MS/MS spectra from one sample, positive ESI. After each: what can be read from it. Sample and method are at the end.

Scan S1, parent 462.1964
57.0342;21 [C3H5O+] 61.0290;12 [C2H5O2+] 69.0340;18 [C4H5O+] 73.0289;84 [C3H5O2+] 85.0287;45 [C4H5O2+] 87.0442;5 [C4H7O2+] 91.0392;4 97.0286;67 [C5H5O2+] 109.0283;2 115.0390;100 [C5H7O3+] 123.0440;7 [C7H7O2+] 127.0388;28 [C6H7O3+] 133.0493;31 [C5H9O4+] 145.0492;38 [C6H9O4+] 150.0755;3 151.0750;59 [C9H11O2+] 163.0598;9 [C6H11O5+] 175.0753;3 180.0865;3 187.0753;2 193.0502;3 217.0851;2 223.0597;8 [C11H11O5+] 229.0852;2 241.0699;11 [C11H13O6+] 247.0957;3 259.0801;5 295.1014;6 [C11H19O9+]
Call: [M+NH4]+ of C20H28O11; a weak lead is C=CCc1ccc(O)c(OC2OC(COC3OCC(O)C(O)C3O)C(O)C(O)C2O)c1 or something close to it. Estimated probability 0.51. RT 4.7 min.
Ranked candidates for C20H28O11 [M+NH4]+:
  Forsythenside L, C=CCc1ccc(OC2OC(COC3OCC(O)C(O)C3O)C(O)C(O)C2O)c(O)c1, p=11%
  C=CCc1ccc(O)c(OC2OC(COC3OCC(O)C(O)C3O)C(O)C(O)C2O)c1, p=11%
  something else, p=78%

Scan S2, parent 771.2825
93.9919;3 151.0392;3 [C8H7O3+] 177.0541;25 [C10H9O3+] 184.9886;4 351.1043;4 [C15H20NaO8+] 358.8767;4 365.1219;5 412.1492;10 [C21H25NaO7+•] 547.7177;4 574.1973;5 609.2310;25 [C31H38NaO11+] 745.5940;4 745.7112;5 771.2811;100 [precursor]
Call: Best ion formula, uncertain: C37H48NaO16+. Estimated probability 0.60. RT 4.7 min.

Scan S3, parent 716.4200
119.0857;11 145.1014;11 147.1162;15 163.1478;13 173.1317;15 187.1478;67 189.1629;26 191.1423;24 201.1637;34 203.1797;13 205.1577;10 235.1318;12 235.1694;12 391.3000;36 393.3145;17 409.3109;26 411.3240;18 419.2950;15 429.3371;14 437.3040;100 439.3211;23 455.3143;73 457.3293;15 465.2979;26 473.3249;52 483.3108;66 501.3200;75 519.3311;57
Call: Ion C36H62NO13+, likely [M+NH4]+ of C36H58O13; structure open. RT 4.7 min.

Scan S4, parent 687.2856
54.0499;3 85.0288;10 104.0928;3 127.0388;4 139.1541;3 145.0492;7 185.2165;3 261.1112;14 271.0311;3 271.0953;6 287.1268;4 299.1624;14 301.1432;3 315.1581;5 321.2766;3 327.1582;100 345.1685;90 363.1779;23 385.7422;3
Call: Ion C32H47O16+, likely [M+H]+ of C32H46O16; structure open. RT 4.8 min.

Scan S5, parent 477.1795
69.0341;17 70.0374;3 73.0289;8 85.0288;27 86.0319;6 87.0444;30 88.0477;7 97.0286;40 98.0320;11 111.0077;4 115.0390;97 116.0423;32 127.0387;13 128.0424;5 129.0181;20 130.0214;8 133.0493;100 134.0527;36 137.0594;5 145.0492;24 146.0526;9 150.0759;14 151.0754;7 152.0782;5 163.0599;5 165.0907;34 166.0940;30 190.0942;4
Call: Ion C20H30NO12+, likely [M+NH4]+ of C20H26O12; structure open. Class: Organooxygen compounds. What was isolated is the M+1 isotope of that ion. Estimated probability 0.93. RT 4.8 min.

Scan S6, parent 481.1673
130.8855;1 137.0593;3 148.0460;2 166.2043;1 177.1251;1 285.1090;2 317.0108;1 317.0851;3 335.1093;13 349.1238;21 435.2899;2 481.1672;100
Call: Ion formula C21H30NaO11+; adduct and structure open. This scan alone may not settle the call. RT 4.9 min.

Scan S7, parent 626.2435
85.0286;10 [C4H5O2+] 97.0286;4 [C5H5O2+] 105.0184;7 [C3H5O4+] 109.0285;3 127.0387;12 [C6H7O3+] 137.0594;23 [C8H9O2+] 145.0494;8 [C6H9O4+] 151.0752;15 [C9H11O2+] 159.0288;4 161.0588;4 163.0749;57 [C10H11O2+] 177.0906;100 [C11H13O2+] 189.0911;7 [C12H13O2+] 195.1017;5 [C11H15O3+] 207.1016;3 221.1167;29 [C13H17O3+] 231.0495;4 [C9H11O7+] 285.1111;4 [C17H17O4+] 287.1269;21 [C17H19O4+] 299.1273;7 [C18H19O4+] 311.1264;7 313.1424;22 [C19H21O4+] 331.1532;66 [C19H23O5+] 343.1538;17 [C20H23O5+] 355.1527;3 421.1645;5 543.1876;3 561.2003;3
Call: Ion C29H40NO14+, likely [M+NH4]+ of C29H36O14; structure open. Estimated probability 0.88. RT 5.0 min.
Ranked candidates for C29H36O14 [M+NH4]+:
  COc1cc(C2Oc3c(OC)cc(CCCO)cc3C2COC2OC(COC(=O)CC(=O)O)C(O)C(O)C2O)ccc1O (in silico), p=19%
  something else, p=81%

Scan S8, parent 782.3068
83.0496;24 [C5H7O+] 95.0493;3 111.0442;48 [C6H7O2+] 127.0384;3 129.0547;4 153.0543;100 [C8H9O3+] 171.0646;8 [C8H11O4+] 213.0758;8 [C10H13O5+] 231.0857;76 [C10H15O6+] 393.1378;5 [C16H25O11+]
Call: Ion C33H52NO20+, likely [M+NH4]+ of C33H48O20; structure open. Estimated probability 0.78. RT 5.0 min.

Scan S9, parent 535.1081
81.0341;3 85.0288;11 [C4H5O2+] 97.0285;3 105.0183;3 109.0284;8 [C6H5O2+] 127.0389;13 [C6H7O3+] 159.0290;6 [C6H7O5+] 177.0541;7 [C10H9O3+] 287.0544;100 [C15H11O6+] 418.0360;2
Call: [M+H]+ of C24H22O14; probably UNII-Y21Y84KXUM, O=C(O)CC(=O)OCC1OC(Oc2c(-c3ccc(O)cc3)oc3cc(O)cc(O)c3c2=O)C(O)C(O)C1O or a near isomer. Estimated probability 0.75. RT 5.0 min.
Ranked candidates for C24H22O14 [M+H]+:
  UNII-Y21Y84KXUM, O=C(O)CC(=O)OCC1OC(Oc2c(-c3ccc(O)cc3)oc3cc(O)cc(O)c3c2=O)C(O)C(O)C1O, p=75%
  something else, p=25%

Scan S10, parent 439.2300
85.0290;1 [C4H5O2+] 107.0857;2 [C8H11+] 121.1010;1 [C9H13+] 133.1009;12 [C10H13+] 135.0801;1 [C9H11O+] 137.0958;6 [C9H13O+] 137.1200;1 149.0962;1 [C10H13O+] 149.1323;1 [C11H17+] 173.1331;1 [C13H17+] 191.1428;7 [C13H19O+] 201.0367;2 [C6H10NaO6+] 203.0525;2 [C6H12NaO6+] 259.1661;3 [C15H24NaO2+] 261.1821;13 [C15H26NaO2+] 275.1497;1 [C13H23O6+] 277.1751;1 395.1676;1 [C18H28NaO8+] 439.2292;100 [precursor]
Call: Ion C21H36NaO8+, likely [M+Na]+ of C21H36O8; structure open. This scan alone may not settle the call. Estimated probability 0.90. RT 5.0 min.

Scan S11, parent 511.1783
58.9317;6 110.9931;5 [CH3O6+] 155.8575;7 303.0860;11 349.1271;7 [C18H21O7+] 349.1959;11 479.1518;100 [C21H28NaO11+] 511.1793;81 [precursor]
Call: Best ion formula, uncertain: C22H32NaO12+. Estimated probability 0.86. RT 5.0 min.

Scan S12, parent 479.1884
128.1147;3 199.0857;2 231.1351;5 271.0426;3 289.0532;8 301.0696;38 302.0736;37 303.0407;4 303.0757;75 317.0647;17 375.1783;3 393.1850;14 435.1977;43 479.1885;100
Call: Ion C22H32NaO10+, likely [M+Na]+ of C22H32O10; structure open. RT 5.0 min.

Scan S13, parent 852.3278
85.0286;3 127.0389;3 137.0596;6 [C8H9O2+] 153.0541;7 [C8H9O3+] 163.0750;8 [C10H11O2+] 167.0700;5 [C9H11O3+] 179.0702;2 181.0851;2 189.0913;3 207.1007;3 219.1019;2 299.1266;3 313.1093;2 313.1409;2 317.1376;2 327.1226;25 [C19H19O5+] 339.1223;10 [C20H19O5+] 341.1374;7 [C20H21O5+] 343.1538;4 [C20H23O5+] 355.1534;2 359.1480;100 [C20H23O6+] 361.1640;11 [C20H25O6+] 371.1478;42 [C21H23O6+] 383.1469;4 401.1594;7 [C22H25O7+] 449.1600;3 467.1715;3 607.1968;2
Call: Ion C40H54NO19+, likely [M+NH4]+ of C40H50O19; structure open. Estimated probability 0.80. RT 5.1 min.

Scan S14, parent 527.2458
235.0024;2 243.0468;7 [C8H12NaO7+] 245.0627;5 [C8H14NaO7+] 261.1818;6 [C15H26NaO2+] 263.1978;5 [C15H28NaO2+] 279.1925;15 [C15H28NaO3+] 287.0366;46 [C9H12NaO9+] 289.0523;76 [C9H14NaO9+] 420.3380;2 441.2433;3 483.2564;18 [C23H40NaO9+] 527.2454;100 [precursor]
Call: Ion C24H40NaO11+, likely [M+Na]+ of C24H40O11; structure open. Estimated probability 0.89. RT 5.1 min.

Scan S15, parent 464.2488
57.0343;7 [C3H5O+] 69.0341;10 [C4H5O+] 73.0291;24 [C3H5O2+] 79.0547;11 [C6H7+] 85.0288;35 [C4H5O2+] 87.0444;7 [C4H7O2+] 91.0547;5 [C7H7+] 93.0701;100 [C7H9+] 95.0863;7 [C7H11+] 97.0286;41 [C5H5O2+] 107.0855;18 [C8H11+] 109.1008;5 [C8H13+] 115.0390;43 [C5H7O3+] 127.0390;15 [C6H7O3+] 133.0491;31 [C5H9O4+] 133.1008;10 [C10H13+] 135.1167;65 [C10H15+] 145.0497;21 [C6H9O4+] 163.0598;8 [C6H11O5+] 208.7875;5 223.0595;5 [C11H11O5+] 241.0709;9 [C11H13O6+] 243.0969;6 249.1490;8 [C15H21O3+] 259.0795;8 267.1594;5 [C15H23O4+] 295.1018;8 [C11H19O9+] 394.3675;6
Call: [M+NH4]+ of C21H34O10; a weak lead is CC1(C)C2C=C(COC3OC(COC4OCC(O)(CO)C4O)C(O)C(O)C3O)CC1C2 or something close to it. Estimated probability 0.51. RT 5.2 min.
Ranked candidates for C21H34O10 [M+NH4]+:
  CC1(C)C2CC=C(COC3OC(COC4OCC(O)(CO)C4O)C(O)C(O)C3O)C1C2, p=7%
  CC1(C)C2CC=C(COC3OC(COC4OC(CO)C(O)C4O)C(O)C(O)C3O)C1C2, p=6%
  CC1(C)C2C=C(COC3OC(COC4OCC(O)(CO)C4O)C(O)C(O)C3O)CC1C2, p=6%
  CC1(C)C2CC=C(COC3OC(COC4OCC(O)C(O)C4O)C(O)C(O)C3O)C1C2, p=5%
  something else, p=76%

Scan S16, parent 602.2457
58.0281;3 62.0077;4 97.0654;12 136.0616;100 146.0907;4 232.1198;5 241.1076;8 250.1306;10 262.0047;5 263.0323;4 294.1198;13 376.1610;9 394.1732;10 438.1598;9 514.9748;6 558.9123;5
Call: Best ion formula, uncertain: C27H40NO14+. This scan alone may not settle the call. RT 5.2 min.

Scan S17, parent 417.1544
67.0252;3 119.9641;4 167.0699;100 [C9H11O3+] 173.0588;18 [C11H9O2+] 181.0492;60 [C9H9O4+] 191.0696;28 [C11H11O3+] 205.0849;7 [C12H13O3+] 233.0798;18 [C13H13O4+] 235.0952;11 239.2225;4 268.1034;3 297.7207;3 387.1422;26 396.0907;5 417.1529;44 [precursor]
Call: Tentatively Ciwujiatone, COc1cc(C(=O)C2COC(c3cc(OC)c(O)c(OC)c3)C2CO)cc(OC)c1O (C22H26O9, [M+H-H2O]+). Estimated probability 0.60. RT 5.2 min.
Ranked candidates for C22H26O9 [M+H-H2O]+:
  Ciwujiatone, COc1cc(C(=O)C2COC(c3cc(OC)c(O)c(OC)c3)C2CO)cc(OC)c1O, p=60%
  COc1cc(C2OCC3C2COC3(O)c2cc(OC)c(O)c(OC)c2)cc(OC)c1O (in silico), p=3%
  something else, p=37%

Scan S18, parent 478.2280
69.0341;7 [C4H5O+] 73.0289;3 79.0547;24 [C6H7+] 85.0287;53 [C4H5O2+] 91.0544;5 [C7H7+] 93.0702;100 [C7H9+] 95.0857;5 [C7H11+] 97.0288;19 [C5H5O2+] 101.0233;7 [C4H5O3+] 101.9498;4 107.0856;29 [C8H11+] 111.0077;13 [C5H3O3+] 127.0388;25 [C6H7O3+] 129.0181;69 [C5H5O4+] 135.1167;81 [C10H15+] 135.8919;3 145.0492;46 [C6H9O4+] 147.0286;9 [C5H7O5+] 153.1269;4 159.1162;3 163.0597;12 [C6H11O5+] 177.1282;4 209.9786;3 229.9543;3 279.1596;7 [C16H23O4+] 302.0738;8 309.0797;5 469.8302;3
Call: Ion C21H36NO11+, likely [M+NH4]+ of C21H32O11; structure open. This scan alone may not settle the call. Estimated probability 0.90. RT 5.3 min.
Ranked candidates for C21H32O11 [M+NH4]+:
  CC1(C)C2CC=C(C(=O)OC3OC(COC4OCC(O)C(O)C4O)C(O)C(O)C3O)C1C2, p=17%
  C=C(C)C1CC=C(C(=O)OC2OC(COC3OCC(O)C(O)C3O)C(O)C(O)C2O)CC1, p=8%
  something else, p=75%

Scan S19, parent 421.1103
134.0774;5 197.1465;5 239.0134;4 271.0425;6 [C9H12NaO8+] 334.0123;5 377.1195;59 [C17H22NaO8+] 421.1096;100 [precursor]
Call: Ion C18H22NaO10+, likely [M+Na]+ of C18H22O10; structure open. This scan alone may not settle the call. Estimated probability 0.89. RT 5.3 min.

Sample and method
Source: Plectranthus barbatus
Mass spectrometer: Orbitrap Fusion
This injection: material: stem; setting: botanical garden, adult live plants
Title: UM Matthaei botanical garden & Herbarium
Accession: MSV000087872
